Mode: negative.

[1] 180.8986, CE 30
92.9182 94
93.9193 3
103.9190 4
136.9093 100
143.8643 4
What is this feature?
Reads as inorganic or metal-containing ion. (p = 0.80). Retention 27.2 min.

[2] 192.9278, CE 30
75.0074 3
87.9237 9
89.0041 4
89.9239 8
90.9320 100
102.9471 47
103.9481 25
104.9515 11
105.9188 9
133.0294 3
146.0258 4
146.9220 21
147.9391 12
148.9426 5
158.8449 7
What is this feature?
Reads as inorganic or metal-containing ion. (p = 0.80). Retention 27.2 min.

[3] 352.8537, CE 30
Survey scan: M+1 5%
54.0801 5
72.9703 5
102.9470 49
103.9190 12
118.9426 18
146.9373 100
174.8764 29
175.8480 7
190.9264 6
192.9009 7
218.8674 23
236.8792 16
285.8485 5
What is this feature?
Reads as inorganic or metal-containing ion. (p = 0.80). Retention 27.2 min.

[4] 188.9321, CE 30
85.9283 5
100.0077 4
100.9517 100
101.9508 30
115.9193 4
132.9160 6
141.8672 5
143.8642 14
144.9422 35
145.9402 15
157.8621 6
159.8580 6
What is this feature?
Reads as inorganic or metal-containing ion. (p = 0.80). Retention 27.3 min.

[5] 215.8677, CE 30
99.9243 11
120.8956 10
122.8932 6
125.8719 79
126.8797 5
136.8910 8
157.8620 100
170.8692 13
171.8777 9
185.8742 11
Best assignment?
Reads as inorganic or metal-containing ion. (p = 0.80). Retention 27.3 min.

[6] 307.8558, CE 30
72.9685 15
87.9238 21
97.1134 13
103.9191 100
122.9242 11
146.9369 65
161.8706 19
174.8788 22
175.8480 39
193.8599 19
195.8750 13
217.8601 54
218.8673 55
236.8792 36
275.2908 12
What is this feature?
Reads as inorganic or metal-containing ion. (p = 0.80). Retention 27.3 min.

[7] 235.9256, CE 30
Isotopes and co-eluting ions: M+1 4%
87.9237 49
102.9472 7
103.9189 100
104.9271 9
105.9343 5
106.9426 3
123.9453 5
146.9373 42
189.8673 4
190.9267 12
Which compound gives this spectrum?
Reads as inorganic or metal-containing ion. (p = 0.80). Retention 27.3 min.

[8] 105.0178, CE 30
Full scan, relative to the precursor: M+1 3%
59.0124 14 C2H3O2- loss of CH2O2
72.9917 59 C2HO3- loss of CH4O
75.0076 15 C2H3O3- loss of CH2O
83.8950 3
87.9238 10
105.0179 100 precursor
Annotation?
Ion formula probably C3H5O4-. (p = 0.85). Retention 27.4 min.

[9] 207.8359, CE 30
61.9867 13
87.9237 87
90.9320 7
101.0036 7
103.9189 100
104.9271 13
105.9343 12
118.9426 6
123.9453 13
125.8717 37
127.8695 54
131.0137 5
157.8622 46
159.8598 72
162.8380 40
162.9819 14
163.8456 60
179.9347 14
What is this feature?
Reads as inorganic or metal-containing ion. (p = 0.80). Retention 27.4 min.

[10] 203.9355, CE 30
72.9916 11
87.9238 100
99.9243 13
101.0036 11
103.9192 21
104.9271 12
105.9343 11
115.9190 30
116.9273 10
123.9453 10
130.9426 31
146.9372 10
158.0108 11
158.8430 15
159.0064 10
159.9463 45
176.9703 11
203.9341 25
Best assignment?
Reads as inorganic or metal-containing ion. (p = 0.80). Retention 27.4 min.

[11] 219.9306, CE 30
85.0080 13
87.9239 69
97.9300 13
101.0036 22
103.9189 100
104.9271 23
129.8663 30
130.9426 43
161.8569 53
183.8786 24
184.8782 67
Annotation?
Reads as inorganic or metal-containing ion. (p = 0.80). Retention 27.6 min.

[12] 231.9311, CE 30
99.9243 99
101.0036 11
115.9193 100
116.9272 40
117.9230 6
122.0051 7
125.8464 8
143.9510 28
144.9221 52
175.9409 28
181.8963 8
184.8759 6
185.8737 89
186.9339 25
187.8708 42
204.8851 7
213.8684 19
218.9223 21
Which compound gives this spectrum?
Reads as inorganic or metal-containing ion. (p = 0.80). Retention 27.8 min.

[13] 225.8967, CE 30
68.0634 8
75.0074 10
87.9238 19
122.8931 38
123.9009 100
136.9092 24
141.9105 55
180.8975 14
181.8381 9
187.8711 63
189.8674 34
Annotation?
Reads as inorganic or metal-containing ion. (p = 0.80). Retention 27.8 min.

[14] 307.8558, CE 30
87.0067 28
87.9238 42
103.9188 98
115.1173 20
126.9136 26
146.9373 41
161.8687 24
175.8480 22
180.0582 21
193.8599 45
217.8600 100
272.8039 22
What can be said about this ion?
Reads as inorganic or metal-containing ion. (p = 0.65). Retention 27.8 min.

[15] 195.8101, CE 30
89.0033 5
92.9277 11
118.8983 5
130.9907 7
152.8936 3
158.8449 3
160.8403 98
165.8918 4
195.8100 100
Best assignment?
Reads as inorganic or metal-containing ion. This scan alone may not settle the call. (p = 0.78) The spectrum may be mixed. Retention 27.9 min.

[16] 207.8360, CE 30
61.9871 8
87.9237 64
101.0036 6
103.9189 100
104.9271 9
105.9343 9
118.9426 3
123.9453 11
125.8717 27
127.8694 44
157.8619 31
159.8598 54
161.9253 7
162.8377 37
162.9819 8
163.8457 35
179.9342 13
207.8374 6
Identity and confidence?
Reads as inorganic or metal-containing ion. (p = 0.80). Retention 27.9 min.

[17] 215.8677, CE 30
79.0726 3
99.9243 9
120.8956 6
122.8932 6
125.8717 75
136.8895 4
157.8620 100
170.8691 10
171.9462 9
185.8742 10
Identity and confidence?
Reads as inorganic or metal-containing ion. (p = 0.80). Retention 28.0 min.

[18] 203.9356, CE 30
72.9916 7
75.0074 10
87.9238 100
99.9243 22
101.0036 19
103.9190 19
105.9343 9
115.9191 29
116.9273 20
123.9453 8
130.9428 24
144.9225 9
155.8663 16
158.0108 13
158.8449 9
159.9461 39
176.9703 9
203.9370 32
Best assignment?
Reads as inorganic or metal-containing ion. (p = 0.80). Retention 28.0 min.

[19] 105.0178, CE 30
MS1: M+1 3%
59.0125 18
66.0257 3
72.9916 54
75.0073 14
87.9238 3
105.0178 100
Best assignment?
Mass differences fit CH2O to 75.0073, CH4O to 72.9916, CH2O2 to 59.0125. Retention 28.1 min.

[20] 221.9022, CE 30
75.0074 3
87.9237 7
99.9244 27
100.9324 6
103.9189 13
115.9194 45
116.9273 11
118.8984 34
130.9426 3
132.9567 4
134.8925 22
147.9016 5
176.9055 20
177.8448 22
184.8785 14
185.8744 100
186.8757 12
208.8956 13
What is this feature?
Reads as inorganic or metal-containing ion. (p = 0.80). Retention 28.1 min.

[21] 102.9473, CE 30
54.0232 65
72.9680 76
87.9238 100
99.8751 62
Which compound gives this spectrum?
Reads as inorganic or metal-containing ion. (p = 0.65). Retention 28.1 min.

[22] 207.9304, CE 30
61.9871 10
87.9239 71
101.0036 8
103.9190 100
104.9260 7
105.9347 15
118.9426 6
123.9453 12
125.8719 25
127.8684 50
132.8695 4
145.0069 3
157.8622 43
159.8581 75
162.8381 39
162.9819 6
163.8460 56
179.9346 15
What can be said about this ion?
Reads as inorganic or metal-containing ion. (p = 0.80). Retention 28.2 min.

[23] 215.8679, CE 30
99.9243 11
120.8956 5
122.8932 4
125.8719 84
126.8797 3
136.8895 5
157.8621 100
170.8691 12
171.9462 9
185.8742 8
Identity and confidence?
Reads as inorganic or metal-containing ion. (p = 0.80). Retention 28.5 min.

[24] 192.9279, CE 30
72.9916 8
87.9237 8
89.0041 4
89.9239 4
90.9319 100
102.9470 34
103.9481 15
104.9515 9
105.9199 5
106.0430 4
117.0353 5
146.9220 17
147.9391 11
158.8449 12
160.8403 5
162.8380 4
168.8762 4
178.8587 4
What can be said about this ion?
Reads as inorganic or metal-containing ion. (p = 0.80). Retention 28.5 min.

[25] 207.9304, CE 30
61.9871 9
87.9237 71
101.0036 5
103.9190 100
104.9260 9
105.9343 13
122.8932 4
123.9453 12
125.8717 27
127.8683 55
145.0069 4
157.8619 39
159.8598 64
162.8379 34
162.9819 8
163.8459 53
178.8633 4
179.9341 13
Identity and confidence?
Reads as inorganic or metal-containing ion. (p = 0.80). Retention 28.6 min.

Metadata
Source: Homo sapiens
Instrument: Agilent 6545 QTOF
Genotype: KDM2B knockdown (shKDM2B)
Extract: 80% methanol
Material: breast cancer cells
Strain: MDA-MB-231
This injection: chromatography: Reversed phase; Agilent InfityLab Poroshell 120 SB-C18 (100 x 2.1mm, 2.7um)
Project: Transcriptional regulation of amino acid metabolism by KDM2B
